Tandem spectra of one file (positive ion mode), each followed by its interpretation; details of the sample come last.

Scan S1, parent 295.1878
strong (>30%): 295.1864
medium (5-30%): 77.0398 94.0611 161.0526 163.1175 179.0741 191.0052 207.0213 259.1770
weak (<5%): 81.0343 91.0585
Small ions: 81.0343 C5H5O+, 77.0398 C6H5+. tR 1066 s.

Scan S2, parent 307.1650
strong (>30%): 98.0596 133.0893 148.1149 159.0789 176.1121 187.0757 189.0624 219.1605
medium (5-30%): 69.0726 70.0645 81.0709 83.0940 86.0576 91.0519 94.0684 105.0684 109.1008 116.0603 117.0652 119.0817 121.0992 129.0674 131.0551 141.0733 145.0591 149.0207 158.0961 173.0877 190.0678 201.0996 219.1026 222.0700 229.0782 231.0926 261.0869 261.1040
Small ions: 158.0961 C11H12N+, 117.0652 C4H9N2O2+, 109.1008 C8H13+, 81.0709 C6H9+, 70.0645 C4H8N+. tR 1058 s.

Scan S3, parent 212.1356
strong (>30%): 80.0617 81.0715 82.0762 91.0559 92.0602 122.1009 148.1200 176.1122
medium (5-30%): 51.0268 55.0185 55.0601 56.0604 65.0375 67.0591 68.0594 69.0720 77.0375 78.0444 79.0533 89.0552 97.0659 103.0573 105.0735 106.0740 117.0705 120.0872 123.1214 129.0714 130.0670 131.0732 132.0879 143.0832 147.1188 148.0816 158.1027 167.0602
Mass differences fit CH2O2 + H2O to 148.1200. tR 1063 s.

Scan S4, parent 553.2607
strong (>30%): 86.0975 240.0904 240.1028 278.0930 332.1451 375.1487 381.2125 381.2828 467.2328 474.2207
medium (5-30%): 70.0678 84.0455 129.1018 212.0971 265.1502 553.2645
Small ions: 86.0975 C5H12N+, 84.0455 C4H6NO+. Often a marker: 86.0975 (leucine or isoleucine immonium); isomers are possible. tR 1072 s.

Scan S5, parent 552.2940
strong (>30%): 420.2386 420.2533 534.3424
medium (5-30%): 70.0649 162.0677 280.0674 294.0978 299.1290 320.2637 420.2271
Mass differences fit C5H8O4 to 420.2533. Small ions: 70.0649 C4H8N+. tR 1070 s.

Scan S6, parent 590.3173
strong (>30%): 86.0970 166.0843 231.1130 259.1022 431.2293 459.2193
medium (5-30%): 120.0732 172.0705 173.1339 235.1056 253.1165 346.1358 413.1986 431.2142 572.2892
Small ions: 173.1339 C13H17+, 86.0970 C5H12N+. Often a marker: 86.0970 (leucine or isoleucine immonium); isomers are possible. tR 1081 s.

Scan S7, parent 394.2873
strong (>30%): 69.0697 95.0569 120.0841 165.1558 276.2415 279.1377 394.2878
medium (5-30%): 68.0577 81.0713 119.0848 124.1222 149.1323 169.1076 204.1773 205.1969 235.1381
Small ions: 149.1323 C11H17+, 69.0697 C5H9+. tR 1065 s.

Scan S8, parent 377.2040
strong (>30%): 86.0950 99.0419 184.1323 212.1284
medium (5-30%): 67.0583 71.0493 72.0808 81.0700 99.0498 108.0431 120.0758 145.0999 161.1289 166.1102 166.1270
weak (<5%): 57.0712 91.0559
Small ions: 81.0700 C6H9+, 72.0808 C4H10N+. tR 1062 s.

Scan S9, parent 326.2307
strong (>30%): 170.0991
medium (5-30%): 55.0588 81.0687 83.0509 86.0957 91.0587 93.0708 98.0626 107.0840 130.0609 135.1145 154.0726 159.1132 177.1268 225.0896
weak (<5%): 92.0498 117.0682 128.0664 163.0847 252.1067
Small ions: 93.0708 C7H9+, 86.0957 C5H12N+. Often a marker: 86.0957 (leucine or isoleucine immonium); isomers are possible. tR 1073 s.

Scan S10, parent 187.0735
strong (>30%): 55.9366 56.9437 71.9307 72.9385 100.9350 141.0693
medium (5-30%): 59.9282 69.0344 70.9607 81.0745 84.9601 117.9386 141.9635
Mass differences fit CH2O2 to 141.0693. Small ions: 69.0344 C4H5O+. tR 1056 s.

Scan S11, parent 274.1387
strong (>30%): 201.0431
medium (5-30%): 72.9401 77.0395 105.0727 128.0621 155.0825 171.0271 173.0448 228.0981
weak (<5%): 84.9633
Mass differences fit C2H6O to 228.0981. Small ions: 77.0395 C6H5+. tR 1072 s.

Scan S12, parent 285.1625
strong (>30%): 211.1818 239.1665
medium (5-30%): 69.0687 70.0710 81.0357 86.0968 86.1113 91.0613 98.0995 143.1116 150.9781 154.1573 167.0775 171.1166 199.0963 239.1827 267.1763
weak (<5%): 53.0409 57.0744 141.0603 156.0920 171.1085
Small ions: 171.1166 C13H15+, 86.0968 C5H12N+. tR 1054 s.

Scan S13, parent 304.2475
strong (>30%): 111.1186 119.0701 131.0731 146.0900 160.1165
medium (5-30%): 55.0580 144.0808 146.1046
Small ions: 119.0701 C5H11O3+. tR 1062 s.

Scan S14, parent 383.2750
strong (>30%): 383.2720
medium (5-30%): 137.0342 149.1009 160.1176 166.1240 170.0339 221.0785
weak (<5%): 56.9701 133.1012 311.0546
Small ions: 166.1240 C10H16NO+, 133.1012 C10H13+. tR 1068 s.

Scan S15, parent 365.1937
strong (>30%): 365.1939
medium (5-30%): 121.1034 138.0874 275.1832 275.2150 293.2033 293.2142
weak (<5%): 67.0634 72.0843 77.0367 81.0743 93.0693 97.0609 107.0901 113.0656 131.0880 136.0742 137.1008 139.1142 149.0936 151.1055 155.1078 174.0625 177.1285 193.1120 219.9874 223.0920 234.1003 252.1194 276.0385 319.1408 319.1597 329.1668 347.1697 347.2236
Ion formula probably C18H30NaO6+. This spectrum alone may not be enough to confirm it. tR 1066 s.

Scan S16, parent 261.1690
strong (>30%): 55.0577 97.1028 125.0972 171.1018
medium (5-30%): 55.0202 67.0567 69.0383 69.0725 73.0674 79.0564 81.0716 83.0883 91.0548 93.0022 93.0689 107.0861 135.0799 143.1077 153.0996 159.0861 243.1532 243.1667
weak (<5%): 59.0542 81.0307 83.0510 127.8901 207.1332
Small ions: 143.1077 C8H15O2+, 125.0972 C8H13O+, 107.0861 C8H11+, 91.0548 C7H7+. tR 1059 s.

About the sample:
Source given for the study: vinegar
MS platform: Agilent 5977B,  TripleTOF5600
Material: commercial vinegar
Dataset: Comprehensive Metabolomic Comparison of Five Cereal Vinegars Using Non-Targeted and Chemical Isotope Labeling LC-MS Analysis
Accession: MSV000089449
